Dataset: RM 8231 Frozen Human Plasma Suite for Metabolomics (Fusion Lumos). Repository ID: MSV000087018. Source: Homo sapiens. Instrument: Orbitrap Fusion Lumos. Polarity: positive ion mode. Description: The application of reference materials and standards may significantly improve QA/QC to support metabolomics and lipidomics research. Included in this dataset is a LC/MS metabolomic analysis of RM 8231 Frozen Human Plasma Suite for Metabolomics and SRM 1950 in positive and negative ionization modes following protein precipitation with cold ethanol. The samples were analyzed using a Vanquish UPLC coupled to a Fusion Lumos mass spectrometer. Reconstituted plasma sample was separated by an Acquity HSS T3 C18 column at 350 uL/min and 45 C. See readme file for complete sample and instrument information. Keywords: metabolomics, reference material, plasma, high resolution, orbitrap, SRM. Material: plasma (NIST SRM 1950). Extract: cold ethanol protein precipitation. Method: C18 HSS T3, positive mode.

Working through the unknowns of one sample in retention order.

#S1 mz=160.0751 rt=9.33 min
118.064 <100> "C8H8N+ (loss of C2H2O)", 114.127 <98>, 160.075 <55> "C10H10NO+ precursor", 132.080 <47> "C9H10N+ (loss of CO)", 130.064 <39> "C9H8N+ (loss of CH2O)", 55.054 <38> "C4H7+", 117.056 <34> "C8H7N+•", 114.091 <31>, 100.075 <22>, 70.065 <21>, 115.053 <18> "C9H7+ (loss of CH3NO)", 131.072 <15> "C9H9N+•", 72.080 <14>, 51.940 <14>, 91.053 <14> "C7H7+ (loss of C3H3NO)", 128.070 <12>, 69.069 <11>, 58.995 <10>
Call: [M+H]+ of C10H9NO; best candidate, uncertain: Indole-3-acetaldehyde, O=CCc1c[nH]c2ccccc12.
Chance of each structure for C10H9NO [M+H]+: Indole-3-acetaldehyde, O=CCc1c[nH]c2ccccc12 (0.58) | none of these (0.42)

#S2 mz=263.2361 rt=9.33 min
84.959 <100>, 95.085 <42> "C7H11+", 81.069 <38> "C6H9+", 67.054 <28> "C5H7+", 109.100 <19> "C8H13+", 56.964 <16>, 263.235 <16> "C18H31O+ precursor", 69.069 <14> "C5H9+", 234.959 <13>, 121.100 <12> "C9H13+", 102.970 <12>, 79.054 <11> "C6H7+", 107.085 <10> "C8H11+", 216.950 <10>, 133.100 <9> "C10H13+", 55.054 <9> "C4H7+", 57.070 <9> "C4H9+", 91.054 <8> "C7H7+"
Call: Ion formula C18H31O+; adduct and structure open.

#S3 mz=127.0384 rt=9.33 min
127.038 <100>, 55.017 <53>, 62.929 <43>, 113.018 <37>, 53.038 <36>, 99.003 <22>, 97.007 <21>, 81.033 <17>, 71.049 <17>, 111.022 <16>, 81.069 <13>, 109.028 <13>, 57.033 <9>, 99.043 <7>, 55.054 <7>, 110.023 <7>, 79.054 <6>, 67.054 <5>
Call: Ion formula C6H7O3+; adduct and structure open.

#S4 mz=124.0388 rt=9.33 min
124.038 <100> "C6H6NO2+ precursor", 112.039 <82>, 81.052 <77>, 96.044 <75> "C5H6NO+ (loss of CO)", 80.049 <51> "C5H6N+ (loss of CO2)", 59.930 <38>, 59.940 <28>, 97.047 <19>, 68.049 <18> "C4H6N+ (loss of C2O2)", 78.033 <12> "C5H4N+ (loss of CH2O2)", 96.080 <11>, 53.038 <10> "C4H5+ (loss of C2HNO2)", 109.966 <9>, 69.044 <8>, 55.029 <7>, 82.065 <7>, 79.054 <6>, 54.042 <6>
Call: Ion C6H6NO2+, likely [M+H]+ of C6H5NO2; structure open.

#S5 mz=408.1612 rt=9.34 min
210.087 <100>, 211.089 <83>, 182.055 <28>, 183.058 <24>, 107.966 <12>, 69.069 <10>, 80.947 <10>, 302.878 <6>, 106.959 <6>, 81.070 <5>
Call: Low-mass fragments fit 81.070 C6H9+, 69.069 C5H9+.

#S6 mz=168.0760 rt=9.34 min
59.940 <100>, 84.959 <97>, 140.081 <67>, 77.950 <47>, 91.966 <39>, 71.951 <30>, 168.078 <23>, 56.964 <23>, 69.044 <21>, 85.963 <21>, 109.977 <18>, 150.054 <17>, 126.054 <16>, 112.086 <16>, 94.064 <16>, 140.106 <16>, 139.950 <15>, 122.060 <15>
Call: Best ion formula, uncertain: C7H10N3O2+. Much of the strong signal is not assigned to this ion.

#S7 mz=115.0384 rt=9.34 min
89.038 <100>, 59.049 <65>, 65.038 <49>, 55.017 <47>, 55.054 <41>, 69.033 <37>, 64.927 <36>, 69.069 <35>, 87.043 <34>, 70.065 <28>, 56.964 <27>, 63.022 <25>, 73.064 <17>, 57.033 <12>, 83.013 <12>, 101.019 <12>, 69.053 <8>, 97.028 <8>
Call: Neutral losses: CO to 87.043, CH4O to 83.013, CH2O2 to 69.033, C2H4O2 to 55.017. Low-mass fragments fit 97.028 C5H5O2+, 87.043 C4H7O2+, 83.013 C4H3O2+, 69.033 C4H5O+, 65.038 C5H5+, 63.022 C5H3+, 59.049 C3H7O+, 57.033 C3H5O+, 55.054 C4H7+, 55.017 C3H3O+.

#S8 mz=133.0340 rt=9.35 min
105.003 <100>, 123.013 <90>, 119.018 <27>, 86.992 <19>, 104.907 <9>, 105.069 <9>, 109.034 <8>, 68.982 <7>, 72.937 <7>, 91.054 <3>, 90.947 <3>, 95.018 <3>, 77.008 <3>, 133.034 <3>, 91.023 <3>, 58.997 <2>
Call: Reads as magnesium adduct ion (MgC3H9O4+).

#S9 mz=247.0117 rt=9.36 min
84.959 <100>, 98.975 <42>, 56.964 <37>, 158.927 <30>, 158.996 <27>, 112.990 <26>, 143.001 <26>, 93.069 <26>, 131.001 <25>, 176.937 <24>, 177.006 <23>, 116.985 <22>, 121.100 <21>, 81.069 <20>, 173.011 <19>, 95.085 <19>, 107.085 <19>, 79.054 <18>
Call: Reads as calcium adduct ion (CaC7H11O7+).

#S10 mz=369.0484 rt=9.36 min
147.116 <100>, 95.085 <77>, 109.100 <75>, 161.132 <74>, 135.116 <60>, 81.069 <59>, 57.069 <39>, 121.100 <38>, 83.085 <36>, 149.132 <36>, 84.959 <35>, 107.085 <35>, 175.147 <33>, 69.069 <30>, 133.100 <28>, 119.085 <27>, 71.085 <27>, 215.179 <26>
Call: Low-mass fragments fit 161.132 C12H17+, 149.132 C11H17+, 147.116 C11H15+, 135.116 C10H15+, 133.100 C10H13+, 121.100 C9H13+, 119.085 C9H11+, 109.100 C8H13+, 107.085 C8H11+, 95.085 C7H11+, 83.085 C6H11+, 81.069 C6H9+, 71.085 C5H11+, 69.069 C5H9+, 57.069 C4H9+.

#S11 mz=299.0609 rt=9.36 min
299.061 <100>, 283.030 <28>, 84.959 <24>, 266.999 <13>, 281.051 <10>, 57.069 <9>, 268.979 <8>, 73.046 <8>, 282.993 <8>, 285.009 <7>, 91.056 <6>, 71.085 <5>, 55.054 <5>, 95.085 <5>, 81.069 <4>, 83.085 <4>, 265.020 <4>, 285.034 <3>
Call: Low-mass fragments fit 95.085 C7H11+, 83.085 C6H11+, 81.069 C6H9+, 71.085 C5H11+, 57.069 C4H9+, 55.054 C4H7+.

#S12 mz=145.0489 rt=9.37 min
84.959 <100>, 99.043 <60> "C5H7O2+ (loss of CH2O2)", 56.964 <52>, 71.049 <32> "C4H7O+ (loss of C2H2O3)", 53.038 <23> "C4H5+ (loss of C2H4O4)", 83.012 <19> "C4H3O2+ (loss of C2H6O2)", 55.017 <17> "C3H3O+ (loss of C3H6O3)", 102.970 <14>, 57.033 <13> "C3H5O+ (loss of C3H4O3)", 85.028 <11> "C4H5O2+ (loss of C2H4O2)", 117.069 <9>, 127.038 <9> "C6H7O3+ (loss of H2O)", 81.033 <8> "C5H5O+ (loss of CH2O2 + H2O)", 115.053 <8>, 98.986 <7>, 130.981 <6>, 105.069 <6>, 91.053 <5>
Call: Ion formula C6H9O4+; adduct and structure open.

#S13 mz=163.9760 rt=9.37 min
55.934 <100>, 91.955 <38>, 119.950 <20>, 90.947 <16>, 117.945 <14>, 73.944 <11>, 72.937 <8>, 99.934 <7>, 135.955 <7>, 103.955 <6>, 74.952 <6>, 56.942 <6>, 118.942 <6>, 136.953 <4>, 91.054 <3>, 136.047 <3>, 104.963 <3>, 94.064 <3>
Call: Reads as inorganic or metal-containing ion.

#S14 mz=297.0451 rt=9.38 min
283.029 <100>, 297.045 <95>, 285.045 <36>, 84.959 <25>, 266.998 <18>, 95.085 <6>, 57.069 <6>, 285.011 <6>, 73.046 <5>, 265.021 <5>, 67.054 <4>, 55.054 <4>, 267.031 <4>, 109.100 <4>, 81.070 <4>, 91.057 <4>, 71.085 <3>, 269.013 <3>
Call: Candidate ion formulas, none certain: C13H14ClN2O2S+, score 0.31. Low-mass fragments fit 95.085 C7H11+, 57.069 C4H9+.

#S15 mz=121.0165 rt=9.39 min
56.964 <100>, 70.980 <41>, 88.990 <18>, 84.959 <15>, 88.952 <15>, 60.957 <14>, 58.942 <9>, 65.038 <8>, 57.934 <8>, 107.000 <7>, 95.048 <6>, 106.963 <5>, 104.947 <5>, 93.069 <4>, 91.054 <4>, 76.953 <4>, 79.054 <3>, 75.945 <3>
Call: Reads as calcium adduct ion (CaC2H9O3+).

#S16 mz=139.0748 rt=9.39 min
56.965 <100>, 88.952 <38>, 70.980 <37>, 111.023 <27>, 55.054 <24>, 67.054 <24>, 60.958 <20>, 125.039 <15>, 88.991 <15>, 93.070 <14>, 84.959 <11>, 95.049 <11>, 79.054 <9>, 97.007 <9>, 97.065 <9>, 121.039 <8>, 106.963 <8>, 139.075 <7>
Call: Ion formula C8H11O2+; adduct and structure open. Another ion of the same compound would help confirm this. Much of the strong signal is not assigned to this ion.

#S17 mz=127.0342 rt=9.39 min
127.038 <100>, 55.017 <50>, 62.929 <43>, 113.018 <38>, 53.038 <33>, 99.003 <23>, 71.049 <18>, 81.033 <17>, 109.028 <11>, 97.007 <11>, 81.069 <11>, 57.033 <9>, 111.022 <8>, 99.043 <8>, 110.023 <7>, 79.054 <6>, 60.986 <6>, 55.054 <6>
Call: Neutral losses: C2H4 to 99.003. Low-mass fragments fit 71.049 C4H7O+, 57.033 C3H5O+.

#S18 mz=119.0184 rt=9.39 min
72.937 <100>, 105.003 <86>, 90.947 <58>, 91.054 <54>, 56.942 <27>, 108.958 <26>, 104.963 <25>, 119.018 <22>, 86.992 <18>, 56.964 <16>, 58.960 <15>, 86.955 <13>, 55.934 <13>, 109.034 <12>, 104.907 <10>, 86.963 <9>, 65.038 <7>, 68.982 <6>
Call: Reads as magnesium adduct ion (MgC2H7O4+).

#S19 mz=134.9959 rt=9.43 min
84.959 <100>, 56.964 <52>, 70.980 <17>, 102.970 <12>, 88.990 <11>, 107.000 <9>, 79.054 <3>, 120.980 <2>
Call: Reads as calcium adduct ion (CaC2H7O4+).

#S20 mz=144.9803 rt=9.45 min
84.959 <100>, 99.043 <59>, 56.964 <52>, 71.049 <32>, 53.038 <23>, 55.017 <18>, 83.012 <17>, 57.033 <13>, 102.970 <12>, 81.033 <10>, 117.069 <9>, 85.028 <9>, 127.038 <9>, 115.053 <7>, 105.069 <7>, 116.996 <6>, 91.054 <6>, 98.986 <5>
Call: Neutral losses: C2H2O to 102.970, C2H4O2 to 84.959. Low-mass fragments fit 83.012 C4H3O2+.

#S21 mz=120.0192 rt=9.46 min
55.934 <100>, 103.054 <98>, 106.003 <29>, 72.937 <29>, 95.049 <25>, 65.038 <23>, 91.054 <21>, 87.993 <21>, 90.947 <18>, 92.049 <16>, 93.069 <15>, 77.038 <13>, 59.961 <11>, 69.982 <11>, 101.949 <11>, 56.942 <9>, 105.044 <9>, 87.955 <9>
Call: Neutral losses: CH4O to 87.993. Low-mass fragments fit 65.038 C5H5+.

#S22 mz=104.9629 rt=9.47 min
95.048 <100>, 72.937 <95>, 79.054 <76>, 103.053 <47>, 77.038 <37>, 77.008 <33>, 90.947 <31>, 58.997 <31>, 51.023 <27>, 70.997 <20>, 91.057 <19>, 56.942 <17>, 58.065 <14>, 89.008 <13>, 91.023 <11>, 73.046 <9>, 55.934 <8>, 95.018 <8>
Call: Neutral losses: CH4O to 72.937.

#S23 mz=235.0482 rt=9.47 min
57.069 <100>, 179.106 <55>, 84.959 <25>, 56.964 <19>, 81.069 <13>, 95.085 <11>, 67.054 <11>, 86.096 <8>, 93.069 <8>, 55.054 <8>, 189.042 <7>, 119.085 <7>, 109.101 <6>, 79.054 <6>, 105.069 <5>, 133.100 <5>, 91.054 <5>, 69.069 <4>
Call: Low-mass fragments fit 86.096 C5H12N+, 81.069 C6H9+, 79.054 C6H7+, 67.054 C5H7+, 57.069 C4H9+, 55.054 C4H7+.

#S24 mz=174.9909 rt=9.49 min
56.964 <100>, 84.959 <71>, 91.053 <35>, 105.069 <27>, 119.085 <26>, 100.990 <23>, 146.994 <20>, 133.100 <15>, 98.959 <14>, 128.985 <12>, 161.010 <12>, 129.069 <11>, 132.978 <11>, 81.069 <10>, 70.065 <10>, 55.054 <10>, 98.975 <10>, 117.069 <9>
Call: Neutral losses: CH2O2 to 128.985, C2H2O3 to 100.990.

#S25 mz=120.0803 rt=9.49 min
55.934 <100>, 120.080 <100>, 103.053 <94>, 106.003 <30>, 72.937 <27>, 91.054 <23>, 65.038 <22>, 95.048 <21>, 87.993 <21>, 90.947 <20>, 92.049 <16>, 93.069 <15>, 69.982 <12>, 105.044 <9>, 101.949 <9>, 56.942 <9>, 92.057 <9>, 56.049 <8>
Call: Ion formula C8H10N+; adduct and structure open.
